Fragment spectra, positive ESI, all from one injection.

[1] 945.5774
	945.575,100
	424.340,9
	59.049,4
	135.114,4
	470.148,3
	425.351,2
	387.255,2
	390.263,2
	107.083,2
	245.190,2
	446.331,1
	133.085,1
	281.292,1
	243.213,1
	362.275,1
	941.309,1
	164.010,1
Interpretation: Tentative composition C44H90KO18+. Another ion of the same compound would help confirm this. Eluted at 15.0 min.

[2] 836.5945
	89.059,100 (C4H9O2+)
	133.086,92 (C6H13O3+)
	177.112,30 (C8H17O4+)
	71.085,17 (C5H11+)
	85.101,15 (C6H13+)
	87.043,12
	141.164,11 (C10H21+)
	221.139,9 (C10H21O5+)
	134.089,9
	57.070,8 (C4H9+)
	90.062,8
	117.091,7 (C6H13O2+)
	836.592,7 (precursor)
	131.069,5
	83.086,5 (C6H11+)
	99.117,4 (C7H15+)
	175.098,4
	73.065,3
	819.563,3
	265.165,3
	73.025,3
	178.114,3
	273.237,3
	353.215,3
	135.098,2
	266.169,2
Interpretation: C40H86NO16+; most likely C40H82O16 as [M+NH4]+. No structure assigned. (p = 0.88). Eluted at 15.0 min.
Chance of each structure for C40H82O16 [M+NH4]+: CCCCCCCCCCOCCOCCOCCOCCOCCOCCOCCOCCOCCOCCOCCOCCOCCOCCOCCO: 0.48; other: 0.52

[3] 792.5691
	89.059,100 (C4H9O2+)
	133.086,68 (C6H13O3+)
	177.112,23 (C8H17O4+)
	57.069,12 (C4H9+)
	85.101,12 (C6H13+)
	87.043,10
	71.086,10 (C5H11+)
	141.163,9 (C10H21+)
	134.088,8
	117.091,7 (C6H13O2+)
	221.139,7 (C10H21O5+)
	99.115,6
	265.163,5
	175.095,5
	59.048,5 (C3H7O+)
	131.068,4
	792.564,4 (precursor)
	73.064,4 (C4H9O+)
	178.117,4
	775.544,4
	90.063,4
	635.383,3
	309.187,3
	219.119,2
	266.159,2
	73.028,2
	372.314,2
	229.216,2
Interpretation: Tentatively CCCCCCCCCCOCCOCCOCCOCCOCCOCCOCCOCCOCCOCCOCCOCCOCCOCCO or a related isomer (C38H78O15, [M+NH4]+). Likely class: Organooxygen compounds. (p = 0.69). Eluted at 15.0 min.
Chance of each structure for C38H78O15 [M+NH4]+: CCCCCCCCCCOCCOCCOCCOCCOCCOCCOCCOCCOCCOCCOCCOCCOCCOCCO: 0.69; other: 0.31

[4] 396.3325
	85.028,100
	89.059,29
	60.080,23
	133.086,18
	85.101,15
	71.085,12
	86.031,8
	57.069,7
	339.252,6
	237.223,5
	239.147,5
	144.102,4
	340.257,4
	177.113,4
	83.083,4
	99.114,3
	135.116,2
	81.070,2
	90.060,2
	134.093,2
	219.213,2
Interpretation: Low-mass fragments fit 133.086 C6H13O3+, 89.059 C4H9O2+, 85.101 C6H13+, 85.028 C4H5O2+, 71.085 C5H11+, 57.069 C4H9+. Formula: undetermined. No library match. Eluted at 15.0 min.

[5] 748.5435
	89.060,100 (C4H9O2+)
	133.086,66 (C6H13O3+)
	177.112,21 (C8H17O4+)
	85.101,16 (C6H13+)
	71.085,16 (C5H11+)
	57.069,10 (C4H9+)
	87.043,9
	117.089,6
	141.162,6
	221.136,6
	134.090,6
	73.064,6 (C4H9O+)
	175.096,5 (C8H15O4+)
	90.062,4
	131.069,4
	273.240,3
	748.535,3 (precursor)
	99.114,3
	91.075,3
	591.354,3
	178.113,2
	135.091,2
	309.187,2
Interpretation: Tentatively CCCCCCCCCCOCCOCCOCCOCCOCCOCCOCCOCCOCCOCCOCCOCCOCCO or a related isomer (C36H74O14, [M+NH4]+). Likely class: Organooxygen compounds. (p = 0.59). Eluted at 15.0 min.
Chance of each structure for C36H74O14 [M+NH4]+: CCCCCCCCCCOCCOCCOCCOCCOCCOCCOCCOCCOCCOCCOCCOCCOCCO: 0.59; other: 0.41

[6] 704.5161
	89.059,100 (C4H9O2+)
	133.086,90 (C6H13O3+)
	177.112,33 (C8H17O4+)
	85.101,22 (C6H13+)
	71.085,17 (C5H11+)
	87.044,15 (C4H7O2+)
	57.069,12 (C4H9+)
	141.164,10 (C10H21+)
	73.064,7 (C4H9O+)
	90.063,6
	221.139,5 (C10H21O5+)
	161.115,5
	265.161,5
	179.124,4
	178.115,4
	704.508,4 (precursor)
	175.096,4
	131.067,3
	117.089,3
	223.150,3
	134.090,3
	273.242,3
	99.116,2
	135.099,2
	72.088,2
	547.336,2
Interpretation: Tentatively CCCCCCCCCCOCCOCCOCCOCCOCCOCCOCCOCCOCCOCCOCCOCCO or a related isomer (C34H70O13, [M+NH4]+). Likely class: Organooxygen compounds. (p = 0.52). Eluted at 15.1 min.
Chance of each structure for C34H70O13 [M+NH4]+: CCCCCCCCCCOCCOCCOCCOCCOCCOCCOCCOCCOCCOCCOCCOCCO: 0.52; other: 0.48

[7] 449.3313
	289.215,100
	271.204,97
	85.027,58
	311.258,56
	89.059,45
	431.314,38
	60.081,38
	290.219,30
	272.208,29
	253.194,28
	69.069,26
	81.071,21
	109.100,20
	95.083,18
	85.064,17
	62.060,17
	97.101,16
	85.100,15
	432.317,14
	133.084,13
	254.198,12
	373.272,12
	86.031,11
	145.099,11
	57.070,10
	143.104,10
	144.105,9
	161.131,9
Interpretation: Low-mass fragments fit 97.101 C7H13+, 89.059 C4H9O2+, 62.060 C2H8NO+, 60.081 C3H10N+, 57.070 C4H9+. Formula: undetermined. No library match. Eluted at 15.1 min.

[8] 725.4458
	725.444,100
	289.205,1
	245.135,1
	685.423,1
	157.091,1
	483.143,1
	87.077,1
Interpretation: Composition C34H70KO13+; not identified further. Another ion of the same compound would help confirm this. Eluted at 15.1 min.

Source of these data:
MS platform: 6545 Q-TOF LC/MS
Run type: pooled QC
Title: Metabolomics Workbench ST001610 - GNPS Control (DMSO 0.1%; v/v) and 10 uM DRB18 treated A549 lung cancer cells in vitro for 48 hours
